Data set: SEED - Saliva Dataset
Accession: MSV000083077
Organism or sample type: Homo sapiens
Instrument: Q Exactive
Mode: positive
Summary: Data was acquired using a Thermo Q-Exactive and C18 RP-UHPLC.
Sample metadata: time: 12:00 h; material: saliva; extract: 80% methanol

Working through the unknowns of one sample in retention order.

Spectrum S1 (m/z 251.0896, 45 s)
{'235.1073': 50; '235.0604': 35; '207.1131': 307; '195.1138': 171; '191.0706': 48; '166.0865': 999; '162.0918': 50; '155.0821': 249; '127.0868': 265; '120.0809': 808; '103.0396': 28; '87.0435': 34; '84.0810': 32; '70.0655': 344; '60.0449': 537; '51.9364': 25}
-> Small ions: 155.0821 C7H11N2O2+, 127.0868 C6H11N2O+, 120.0809 C8H10N+, 70.0655 C4H8N+, 60.0449 C2H6NO+. Possible markers: 120.0809 (phenylalanine immonium), 70.0655 (proline immonium). No formula scored well. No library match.

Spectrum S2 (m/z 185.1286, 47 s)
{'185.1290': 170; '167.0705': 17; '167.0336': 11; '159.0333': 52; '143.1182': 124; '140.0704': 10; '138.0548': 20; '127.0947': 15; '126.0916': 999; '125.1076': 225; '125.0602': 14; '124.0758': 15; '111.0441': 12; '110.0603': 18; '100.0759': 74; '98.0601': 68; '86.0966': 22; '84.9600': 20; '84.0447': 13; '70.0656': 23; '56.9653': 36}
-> Precursor loses C2H2O to 143.1182, C2H4O2 to 125.1076. Fragments: 126.0916 C7H12NO+, 125.1076 C7H13N2+. C9H17N2O2+; most likely C9H16N2O2 as [M+H]+. No structure assigned.
Ranked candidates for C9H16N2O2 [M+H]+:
  N-[3-(2-oxopyrrolidin-1-yl)propyl]acetamide, CC(=O)NCCCN1CCCC1=O 44%
  other 56%

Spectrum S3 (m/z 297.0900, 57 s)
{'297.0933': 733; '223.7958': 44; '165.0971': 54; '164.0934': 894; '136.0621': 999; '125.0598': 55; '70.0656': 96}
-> Small ions: 136.0621 C5H6N5+, 125.0598 C7H9O2+, 70.0656 C4H8N+. Possible markers: 136.0621 (protonated adenine). Ranked ion formulas (unconfirmed): C11H11F2N6O2+ (85% of fragment height). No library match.

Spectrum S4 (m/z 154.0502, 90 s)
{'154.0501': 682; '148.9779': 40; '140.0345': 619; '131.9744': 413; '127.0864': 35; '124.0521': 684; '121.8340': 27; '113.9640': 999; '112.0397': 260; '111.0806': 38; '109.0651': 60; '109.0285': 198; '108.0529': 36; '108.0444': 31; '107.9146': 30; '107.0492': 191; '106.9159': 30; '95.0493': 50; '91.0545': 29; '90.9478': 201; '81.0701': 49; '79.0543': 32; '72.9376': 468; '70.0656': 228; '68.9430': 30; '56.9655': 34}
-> Precursor loses C2H2O to 112.0397, CH3NO to 109.0285. Assigned ions: 140.0345 C6H6NO3+, 112.0397 C5H6NO2+. Best ion formula, uncertain: C7H8NO3+.

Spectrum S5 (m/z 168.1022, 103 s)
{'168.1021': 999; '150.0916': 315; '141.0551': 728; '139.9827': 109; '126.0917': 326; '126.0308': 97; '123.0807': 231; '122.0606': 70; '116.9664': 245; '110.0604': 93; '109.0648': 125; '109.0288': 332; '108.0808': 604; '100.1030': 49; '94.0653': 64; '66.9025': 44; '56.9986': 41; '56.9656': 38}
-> Precursor loses H2O to 150.0916, C2H2O to 126.0917, C3H9N to 109.0288, C2H4O2 to 108.0808. Main product ions: 150.0916 C9H12NO+, 126.0917 C7H12NO+, 123.0807 C8H11O+, 109.0648 C7H9O+, 109.0288 C6H5O2+, 108.0808 C7H10N+. The ion is C9H14NO2+.

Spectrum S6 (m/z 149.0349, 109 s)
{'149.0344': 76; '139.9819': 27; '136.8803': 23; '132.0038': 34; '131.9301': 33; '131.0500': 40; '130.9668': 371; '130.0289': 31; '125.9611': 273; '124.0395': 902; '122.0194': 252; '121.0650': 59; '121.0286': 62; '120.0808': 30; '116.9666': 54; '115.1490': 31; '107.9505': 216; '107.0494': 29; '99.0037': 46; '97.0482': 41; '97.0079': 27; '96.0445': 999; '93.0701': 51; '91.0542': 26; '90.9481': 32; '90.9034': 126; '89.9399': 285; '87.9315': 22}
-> No formula scored well. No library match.

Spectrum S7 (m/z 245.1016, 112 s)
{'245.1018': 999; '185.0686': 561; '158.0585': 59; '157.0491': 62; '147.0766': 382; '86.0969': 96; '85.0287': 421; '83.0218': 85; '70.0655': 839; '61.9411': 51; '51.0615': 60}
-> Small ions: 86.0969 C5H12N+, 85.0287 C4H5O2+, 70.0655 C4H8N+. Possible markers: 70.0655 (proline immonium). No formula scored well. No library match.

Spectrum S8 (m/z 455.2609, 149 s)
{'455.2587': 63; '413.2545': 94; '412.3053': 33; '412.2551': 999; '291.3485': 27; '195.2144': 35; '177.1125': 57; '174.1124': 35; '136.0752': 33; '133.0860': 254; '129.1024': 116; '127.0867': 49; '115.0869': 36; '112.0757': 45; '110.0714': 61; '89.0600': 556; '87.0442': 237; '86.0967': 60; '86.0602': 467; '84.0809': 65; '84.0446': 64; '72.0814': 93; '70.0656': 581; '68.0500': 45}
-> Precursor loses HNCO to 412.2551. Best ion formula, uncertain: C20H35N6O6+. Another ion of the same compound would help confirm this.

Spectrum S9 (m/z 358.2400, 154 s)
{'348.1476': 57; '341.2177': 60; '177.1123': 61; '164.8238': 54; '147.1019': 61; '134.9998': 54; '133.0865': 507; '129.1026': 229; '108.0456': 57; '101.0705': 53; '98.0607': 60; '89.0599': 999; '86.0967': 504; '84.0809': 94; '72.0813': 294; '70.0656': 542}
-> Small ions: 147.1019 C7H15O3+, 133.0865 C6H13O3+, 129.1026 C6H13N2O+, 89.0599 C4H9O2+, 86.0967 C5H12N+, 84.0809 C5H10N+, 72.0813 C4H10N+, 70.0656 C4H8N+. Possible markers: 133.0865 (polyethylene glycol unit), 89.0599 (polyethylene glycol unit), 86.0967 (leucine or isoleucine immonium). No formula scored well. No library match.

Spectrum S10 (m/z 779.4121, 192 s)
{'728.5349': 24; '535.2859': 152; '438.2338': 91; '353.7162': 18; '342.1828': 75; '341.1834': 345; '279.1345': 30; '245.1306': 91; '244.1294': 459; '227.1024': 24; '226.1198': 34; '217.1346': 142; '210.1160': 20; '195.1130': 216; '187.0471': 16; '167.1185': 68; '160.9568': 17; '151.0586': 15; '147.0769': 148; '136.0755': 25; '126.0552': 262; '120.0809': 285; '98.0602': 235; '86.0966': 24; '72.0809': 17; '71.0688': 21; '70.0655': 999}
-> Small ions: 167.1185 C9H15N2O+, 147.0769 C5H11N2O3+, 126.0552 C6H8NO2+, 120.0809 C8H10N+, 98.0602 C5H8NO+, 70.0655 C4H8N+. Possible markers: 120.0809 (phenylalanine immonium), 70.0655 (proline immonium). No formula scored well. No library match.

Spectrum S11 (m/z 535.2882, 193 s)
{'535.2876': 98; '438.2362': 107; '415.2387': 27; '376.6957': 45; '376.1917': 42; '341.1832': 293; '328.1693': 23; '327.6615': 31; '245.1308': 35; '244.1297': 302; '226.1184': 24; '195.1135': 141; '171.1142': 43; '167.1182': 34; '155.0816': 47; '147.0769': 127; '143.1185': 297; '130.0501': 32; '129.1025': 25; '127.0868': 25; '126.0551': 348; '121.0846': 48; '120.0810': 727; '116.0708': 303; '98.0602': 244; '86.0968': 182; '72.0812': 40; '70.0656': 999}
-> Fragment formulas: 120.0810 C8H10N+, 70.0656 C4H8N+. Best ion formula, uncertain: C25H39N6O7+.

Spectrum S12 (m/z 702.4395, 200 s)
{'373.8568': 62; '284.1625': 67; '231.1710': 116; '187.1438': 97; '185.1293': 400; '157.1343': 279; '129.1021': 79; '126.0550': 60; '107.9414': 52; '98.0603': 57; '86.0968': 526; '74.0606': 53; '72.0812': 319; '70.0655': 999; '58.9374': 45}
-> Small ions: 157.1343 C8H17N2O+, 129.1021 C6H13N2O+, 126.0550 C6H8NO2+, 98.0603 C5H8NO+, 86.0968 C5H12N+, 74.0606 C3H8NO+, 72.0812 C4H10N+, 70.0655 C4H8N+. Possible markers: 86.0968 (leucine or isoleucine immonium), 70.0655 (proline immonium). No formula scored well. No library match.

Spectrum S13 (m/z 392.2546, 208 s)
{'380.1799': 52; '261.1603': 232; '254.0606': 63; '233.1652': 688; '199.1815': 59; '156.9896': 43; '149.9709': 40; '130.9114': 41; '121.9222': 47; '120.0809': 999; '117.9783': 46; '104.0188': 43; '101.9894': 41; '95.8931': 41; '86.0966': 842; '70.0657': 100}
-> Assigned ions: 261.1603 C15H21N2O2+, 233.1652 C14H21N2O+, 199.1815 C11H23N2O+, 120.0809 C8H10N+, 86.0966 C5H12N+, 70.0657 C4H8N+. Tentatively Phe-Leu-Ile, CCC(C)C(NC(=O)C(CC(C)C)NC(=O)C(N)Cc1ccccc1)C(=O)O or a related isomer (C21H33N3O4, [M+H]+). Likely class: Polypeptides.

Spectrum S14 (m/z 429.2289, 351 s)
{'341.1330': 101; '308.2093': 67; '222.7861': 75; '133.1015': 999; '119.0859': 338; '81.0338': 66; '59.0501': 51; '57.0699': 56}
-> Small ions: 133.1015 C10H13+, 119.0859 C9H11+, 81.0338 C5H5O+, 57.0699 C4H9+. Ranked ion formulas (unconfirmed): C26H29N4O2+ (66% of fragment height); C25H33O6+ (66% of fragment height). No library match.
